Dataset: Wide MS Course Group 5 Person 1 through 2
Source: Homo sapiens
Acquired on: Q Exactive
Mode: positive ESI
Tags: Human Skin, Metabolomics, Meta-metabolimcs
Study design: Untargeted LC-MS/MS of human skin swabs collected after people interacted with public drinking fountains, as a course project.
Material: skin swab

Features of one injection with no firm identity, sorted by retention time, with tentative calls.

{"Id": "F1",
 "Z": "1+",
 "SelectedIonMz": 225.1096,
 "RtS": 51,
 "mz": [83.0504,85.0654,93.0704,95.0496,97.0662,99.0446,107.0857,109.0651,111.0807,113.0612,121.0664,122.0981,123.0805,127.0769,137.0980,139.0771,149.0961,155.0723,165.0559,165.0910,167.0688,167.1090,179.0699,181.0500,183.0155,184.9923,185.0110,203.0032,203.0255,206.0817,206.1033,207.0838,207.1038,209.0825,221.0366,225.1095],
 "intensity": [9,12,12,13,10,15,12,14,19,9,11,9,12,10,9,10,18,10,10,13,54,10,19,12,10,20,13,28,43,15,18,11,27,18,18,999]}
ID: Tentative composition C10H18NaO4+. This scan alone may not settle the call.

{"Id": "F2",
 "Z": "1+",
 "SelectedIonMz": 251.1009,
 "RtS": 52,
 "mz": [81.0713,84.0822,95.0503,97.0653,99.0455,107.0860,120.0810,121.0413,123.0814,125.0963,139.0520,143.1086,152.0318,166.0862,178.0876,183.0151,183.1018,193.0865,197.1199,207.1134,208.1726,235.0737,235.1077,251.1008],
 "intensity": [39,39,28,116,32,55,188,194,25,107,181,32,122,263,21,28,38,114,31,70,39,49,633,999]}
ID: Fragments with one fitting formula: 120.0810 C8H10N+, 97.0653 C6H9O+. Often a marker: 120.0810 (phenylalanine immonium); isomers are possible.

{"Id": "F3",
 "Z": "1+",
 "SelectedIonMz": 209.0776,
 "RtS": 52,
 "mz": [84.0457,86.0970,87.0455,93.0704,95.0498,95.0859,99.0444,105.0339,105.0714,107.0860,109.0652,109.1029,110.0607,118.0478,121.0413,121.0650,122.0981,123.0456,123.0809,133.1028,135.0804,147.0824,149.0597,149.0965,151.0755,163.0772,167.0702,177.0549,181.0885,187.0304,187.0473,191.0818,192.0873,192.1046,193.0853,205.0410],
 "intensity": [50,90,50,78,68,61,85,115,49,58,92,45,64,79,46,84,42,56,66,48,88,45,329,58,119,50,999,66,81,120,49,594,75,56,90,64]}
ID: Fragments with one fitting formula: 109.0652 C7H9O+, 107.0860 C8H11+, 99.0444 C5H7O2+, 95.0859 C7H11+, 95.0498 C6H7O+, 93.0704 C7H9+.

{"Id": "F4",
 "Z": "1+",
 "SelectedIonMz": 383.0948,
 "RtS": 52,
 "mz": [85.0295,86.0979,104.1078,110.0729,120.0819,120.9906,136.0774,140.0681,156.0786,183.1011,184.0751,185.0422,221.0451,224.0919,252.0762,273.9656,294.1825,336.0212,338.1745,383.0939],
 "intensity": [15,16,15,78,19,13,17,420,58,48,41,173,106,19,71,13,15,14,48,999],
 "annotation": ["","","","","","","","","","C10H15O3+","","C6H10NaO5+","C11H9O5+","","","","","","","C15H20NaO10+ precursor"]}
ID: Ion formula C15H20NaO10+; adduct and structure open.

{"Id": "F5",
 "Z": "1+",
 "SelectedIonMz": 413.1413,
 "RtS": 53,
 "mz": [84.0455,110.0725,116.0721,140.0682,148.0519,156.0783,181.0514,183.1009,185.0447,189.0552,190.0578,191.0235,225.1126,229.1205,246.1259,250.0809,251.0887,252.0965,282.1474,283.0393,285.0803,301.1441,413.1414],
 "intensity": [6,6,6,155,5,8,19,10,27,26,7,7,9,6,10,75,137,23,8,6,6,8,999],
 "annotation": ["","","","","","","","C10H15O3+","C8H9O5+","C11H9O3+","","","C12H17O4+","","","C11H15NaO5+•","C11H16NaO5+","","","","","","C17H26NaO10+ precursor"]}
ID: Ion C17H26NaO10+, likely [M+Na]+ of C17H26O10; structure open.
Chance of each structure for C17H26O10 [M+Na]+: COc1cc(CC(O)CO)cc(OC)c1OC1OC(CO)C(O)C(O)C1O (0.48) | none of these (0.52)

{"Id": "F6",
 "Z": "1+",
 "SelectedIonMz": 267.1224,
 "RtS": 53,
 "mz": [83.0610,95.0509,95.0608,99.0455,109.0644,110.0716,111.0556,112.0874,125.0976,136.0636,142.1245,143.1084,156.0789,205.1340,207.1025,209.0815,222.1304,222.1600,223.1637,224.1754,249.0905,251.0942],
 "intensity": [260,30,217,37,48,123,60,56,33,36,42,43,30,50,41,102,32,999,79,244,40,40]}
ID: Fragments with one fitting formula: 111.0556 C5H7N2O+, 95.0608 C5H7N2+, 83.0610 C4H7N2+.

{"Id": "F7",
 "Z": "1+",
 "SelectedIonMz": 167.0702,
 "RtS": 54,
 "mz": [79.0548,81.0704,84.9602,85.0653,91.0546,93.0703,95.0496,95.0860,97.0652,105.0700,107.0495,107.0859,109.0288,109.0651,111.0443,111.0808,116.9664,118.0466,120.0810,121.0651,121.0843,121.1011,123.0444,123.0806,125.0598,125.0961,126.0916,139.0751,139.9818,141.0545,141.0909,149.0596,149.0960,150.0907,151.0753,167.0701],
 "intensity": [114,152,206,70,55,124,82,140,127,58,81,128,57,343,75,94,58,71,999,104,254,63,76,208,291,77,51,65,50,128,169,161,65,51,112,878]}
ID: Losses from the precursor: H2O to 149.0596, C2H2O to 125.0598, C2H2O3 to 93.0703, C3H2O3 to 81.0704. Fragments with one fitting formula: 123.0444 C7H7O2+, 121.0651 C8H9O+, 111.0808 C7H11O+, 111.0443 C6H7O2+, 109.0651 C7H9O+, 109.0288 C6H5O2+, 107.0859 C8H11+, 107.0495 C7H7O+, 105.0700 C8H9+, 97.0652 C6H9O+, 95.0860 C7H11+, 95.0496 C6H7O+, 93.0703 C7H9+, 91.0546 C7H7+, 85.0653 C5H9O+, 81.0704 C6H9+, 79.0548 C6H7+.

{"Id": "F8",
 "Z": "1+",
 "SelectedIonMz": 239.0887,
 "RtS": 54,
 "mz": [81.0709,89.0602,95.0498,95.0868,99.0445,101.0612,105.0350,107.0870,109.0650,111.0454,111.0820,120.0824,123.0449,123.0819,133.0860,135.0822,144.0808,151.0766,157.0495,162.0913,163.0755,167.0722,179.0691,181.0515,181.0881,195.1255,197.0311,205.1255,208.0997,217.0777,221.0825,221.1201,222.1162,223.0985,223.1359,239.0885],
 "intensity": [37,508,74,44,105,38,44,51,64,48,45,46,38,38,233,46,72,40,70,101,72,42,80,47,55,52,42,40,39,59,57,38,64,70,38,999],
 "annotation": ["C6H9+","C4H9O2+","C6H7O+","","C5H7O2+","","","","C7H9O+","","","","C7H7O2+","","C6H13O3+","","","","C7H9O4+","","C10H11O2+","","C8H12NaO3+","","","","","","","","","","","","","C10H16NaO5+ precursor"]}
ID: Ion C10H16NaO5+, likely [M+Na]+ of C10H16O5; structure open. This scan alone may not settle the call.
